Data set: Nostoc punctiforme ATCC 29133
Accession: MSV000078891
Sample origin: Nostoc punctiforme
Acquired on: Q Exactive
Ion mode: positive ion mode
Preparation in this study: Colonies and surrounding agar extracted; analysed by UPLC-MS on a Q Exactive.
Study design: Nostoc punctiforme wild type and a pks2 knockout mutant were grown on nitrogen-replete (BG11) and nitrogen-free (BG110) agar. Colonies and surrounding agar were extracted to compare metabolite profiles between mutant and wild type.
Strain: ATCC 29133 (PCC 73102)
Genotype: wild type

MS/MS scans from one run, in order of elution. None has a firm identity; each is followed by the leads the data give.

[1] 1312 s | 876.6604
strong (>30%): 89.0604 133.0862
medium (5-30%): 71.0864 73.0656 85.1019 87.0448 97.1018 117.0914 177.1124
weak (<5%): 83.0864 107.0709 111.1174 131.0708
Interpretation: Fragments with one fitting formula: 133.0862 C6H13O3+, 117.0914 C6H13O2+, 97.1018 C7H13+, 89.0604 C4H9O2+, 87.0448 C4H7O2+, 85.1019 C6H13+, 73.0656 C4H9O+, 71.0864 C5H11+.

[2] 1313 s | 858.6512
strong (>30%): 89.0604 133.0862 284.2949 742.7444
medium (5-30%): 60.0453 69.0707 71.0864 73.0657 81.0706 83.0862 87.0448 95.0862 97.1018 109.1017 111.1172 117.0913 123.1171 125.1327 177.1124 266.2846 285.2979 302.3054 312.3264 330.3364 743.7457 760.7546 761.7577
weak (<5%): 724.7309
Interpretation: Fragments with one fitting formula: 133.0862 C6H13O3+, 125.1327 C9H17+, 123.1171 C9H15+, 117.0913 C6H13O2+, 111.1172 C8H15+, 109.1017 C8H13+, 97.1018 C7H13+, 95.0862 C7H11+, 89.0604 C4H9O2+, 87.0448 C4H7O2+, 83.0862 C6H11+, 81.0706 C6H9+, 73.0657 C4H9O+, 71.0864 C5H11+, 69.0707 C5H9+, 60.0453 C2H6NO+.

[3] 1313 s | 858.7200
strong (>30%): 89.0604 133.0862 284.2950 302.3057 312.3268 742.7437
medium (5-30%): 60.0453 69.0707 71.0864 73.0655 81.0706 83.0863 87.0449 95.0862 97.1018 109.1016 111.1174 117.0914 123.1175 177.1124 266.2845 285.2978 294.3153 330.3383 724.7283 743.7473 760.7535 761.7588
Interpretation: Fragments with one fitting formula: 133.0862 C6H13O3+, 123.1175 C9H15+, 117.0914 C6H13O2+, 111.1174 C8H15+, 109.1016 C8H13+, 97.1018 C7H13+, 95.0862 C7H11+, 89.0604 C4H9O2+, 87.0449 C4H7O2+, 83.0863 C6H11+, 81.0706 C6H9+, 73.0655 C4H9O+, 71.0864 C5H11+, 69.0707 C5H9+, 60.0453 C2H6NO+.

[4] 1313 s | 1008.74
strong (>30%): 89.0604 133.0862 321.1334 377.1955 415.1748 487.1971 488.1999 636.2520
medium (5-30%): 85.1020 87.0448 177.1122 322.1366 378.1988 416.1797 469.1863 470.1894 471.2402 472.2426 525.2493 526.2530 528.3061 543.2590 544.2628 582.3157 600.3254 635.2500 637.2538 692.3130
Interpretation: Fragments with one fitting formula: 133.0862 C6H13O3+, 89.0604 C4H9O2+, 87.0448 C4H7O2+, 85.1020 C6H13+.

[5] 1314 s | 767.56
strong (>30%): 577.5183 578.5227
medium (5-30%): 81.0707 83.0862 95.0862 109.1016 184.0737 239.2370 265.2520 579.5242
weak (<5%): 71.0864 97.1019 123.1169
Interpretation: Fragments with one fitting formula: 109.1016 C8H13+, 95.0862 C7H11+, 83.0862 C6H11+, 81.0707 C6H9+.

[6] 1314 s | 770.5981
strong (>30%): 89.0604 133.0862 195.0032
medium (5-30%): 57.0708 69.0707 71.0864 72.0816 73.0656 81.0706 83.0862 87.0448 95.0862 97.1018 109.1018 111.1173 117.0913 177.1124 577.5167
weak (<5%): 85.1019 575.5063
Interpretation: Fragments with one fitting formula: 133.0862 C6H13O3+, 117.0913 C6H13O2+, 111.1173 C8H15+, 109.1018 C8H13+, 97.1018 C7H13+, 95.0862 C7H11+, 89.0604 C4H9O2+, 87.0448 C4H7O2+, 83.0862 C6H11+, 81.0706 C6H9+, 73.0656 C4H9O+, 72.0816 C4H10N+, 71.0864 C5H11+, 69.0707 C5H9+, 57.0708 C4H9+.

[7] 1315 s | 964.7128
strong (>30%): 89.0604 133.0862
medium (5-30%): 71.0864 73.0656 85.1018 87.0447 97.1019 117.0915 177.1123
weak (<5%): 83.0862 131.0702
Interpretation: Fragments with one fitting formula: 133.0862 C6H13O3+, 117.0915 C6H13O2+, 97.1019 C7H13+, 89.0604 C4H9O2+, 87.0447 C4H7O2+, 85.1018 C6H13+, 73.0656 C4H9O+, 71.0864 C5H11+.

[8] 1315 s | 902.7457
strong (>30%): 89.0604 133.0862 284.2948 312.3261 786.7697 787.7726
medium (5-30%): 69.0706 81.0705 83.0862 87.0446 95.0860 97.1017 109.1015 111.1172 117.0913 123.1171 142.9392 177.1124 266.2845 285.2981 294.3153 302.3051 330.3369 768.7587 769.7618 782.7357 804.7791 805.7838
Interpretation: Fragments with one fitting formula: 133.0862 C6H13O3+, 123.1171 C9H15+, 117.0913 C6H13O2+, 111.1172 C8H15+, 109.1015 C8H13+, 97.1017 C7H13+, 95.0860 C7H11+, 89.0604 C4H9O2+, 87.0446 C4H7O2+, 83.0862 C6H11+, 81.0705 C6H9+, 69.0706 C5H9+.

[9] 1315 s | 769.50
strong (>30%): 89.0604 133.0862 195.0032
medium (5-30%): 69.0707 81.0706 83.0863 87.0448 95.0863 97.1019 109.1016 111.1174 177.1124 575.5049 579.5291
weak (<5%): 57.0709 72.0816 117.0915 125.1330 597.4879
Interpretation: Fragments with one fitting formula: 133.0862 C6H13O3+, 111.1174 C8H15+, 109.1016 C8H13+, 97.1019 C7H13+, 95.0863 C7H11+, 89.0604 C4H9O2+, 87.0448 C4H7O2+, 83.0863 C6H11+, 81.0706 C6H9+, 69.0707 C5H9+.

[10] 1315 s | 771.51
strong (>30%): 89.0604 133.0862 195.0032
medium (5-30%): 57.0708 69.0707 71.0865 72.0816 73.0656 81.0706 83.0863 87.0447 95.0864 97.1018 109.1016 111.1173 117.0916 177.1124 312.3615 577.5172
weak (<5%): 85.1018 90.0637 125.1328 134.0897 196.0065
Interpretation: Fragments with one fitting formula: 133.0862 C6H13O3+, 117.0916 C6H13O2+, 111.1173 C8H15+, 109.1016 C8H13+, 97.1018 C7H13+, 95.0864 C7H11+, 89.0604 C4H9O2+, 87.0447 C4H7O2+, 83.0863 C6H11+, 81.0706 C6H9+, 73.0656 C4H9O+, 72.0816 C4H10N+, 69.0707 C5H9+.

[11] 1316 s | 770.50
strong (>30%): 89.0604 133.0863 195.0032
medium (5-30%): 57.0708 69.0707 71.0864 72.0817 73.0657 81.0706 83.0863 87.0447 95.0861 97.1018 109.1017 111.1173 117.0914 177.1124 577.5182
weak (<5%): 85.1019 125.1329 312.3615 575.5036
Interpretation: Fragments with one fitting formula: 133.0863 C6H13O3+, 117.0914 C6H13O2+, 111.1173 C8H15+, 109.1017 C8H13+, 97.1018 C7H13+, 95.0861 C7H11+, 89.0604 C4H9O2+, 87.0447 C4H7O2+, 83.0863 C6H11+, 81.0706 C6H9+, 73.0657 C4H9O+, 72.0817 C4H10N+, 71.0864 C5H11+, 69.0707 C5H9+, 57.0708 C4H9+.

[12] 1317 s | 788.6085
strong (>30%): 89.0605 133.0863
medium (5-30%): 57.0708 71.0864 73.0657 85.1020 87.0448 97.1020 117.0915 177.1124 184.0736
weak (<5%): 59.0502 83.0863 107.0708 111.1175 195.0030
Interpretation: Fragments with one fitting formula: 133.0863 C6H13O3+, 117.0915 C6H13O2+, 97.1020 C7H13+, 89.0605 C4H9O2+, 87.0448 C4H7O2+, 85.1020 C6H13+, 73.0657 C4H9O+, 71.0864 C5H11+.

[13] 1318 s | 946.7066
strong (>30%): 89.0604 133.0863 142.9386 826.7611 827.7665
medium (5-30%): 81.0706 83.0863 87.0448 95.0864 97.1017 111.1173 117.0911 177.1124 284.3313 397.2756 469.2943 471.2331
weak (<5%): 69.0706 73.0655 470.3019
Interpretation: Fragments with one fitting formula: 133.0863 C6H13O3+, 111.1173 C8H15+, 97.1017 C7H13+, 95.0864 C7H11+, 89.0604 C4H9O2+, 87.0448 C4H7O2+, 83.0863 C6H11+, 81.0706 C6H9+.

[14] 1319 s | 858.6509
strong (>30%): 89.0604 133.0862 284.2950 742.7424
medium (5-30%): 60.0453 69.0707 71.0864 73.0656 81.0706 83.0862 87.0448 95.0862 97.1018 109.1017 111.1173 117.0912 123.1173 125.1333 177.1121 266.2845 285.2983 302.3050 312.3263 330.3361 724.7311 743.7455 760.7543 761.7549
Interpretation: Fragments with one fitting formula: 133.0862 C6H13O3+, 125.1333 C9H17+, 123.1173 C9H15+, 117.0912 C6H13O2+, 111.1173 C8H15+, 109.1017 C8H13+, 97.1018 C7H13+, 95.0862 C7H11+, 89.0604 C4H9O2+, 87.0448 C4H7O2+, 83.0862 C6H11+, 81.0706 C6H9+, 73.0656 C4H9O+, 71.0864 C5H11+, 69.0707 C5H9+, 60.0453 C2H6NO+.

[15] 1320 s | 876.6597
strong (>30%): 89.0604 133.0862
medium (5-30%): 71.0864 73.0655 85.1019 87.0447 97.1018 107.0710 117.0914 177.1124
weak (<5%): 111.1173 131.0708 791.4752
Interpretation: Fragments with one fitting formula: 133.0862 C6H13O3+, 117.0914 C6H13O2+, 107.0710 C4H11O3+, 97.1018 C7H13+, 89.0604 C4H9O2+, 87.0447 C4H7O2+, 85.1019 C6H13+, 73.0655 C4H9O+, 71.0864 C5H11+.
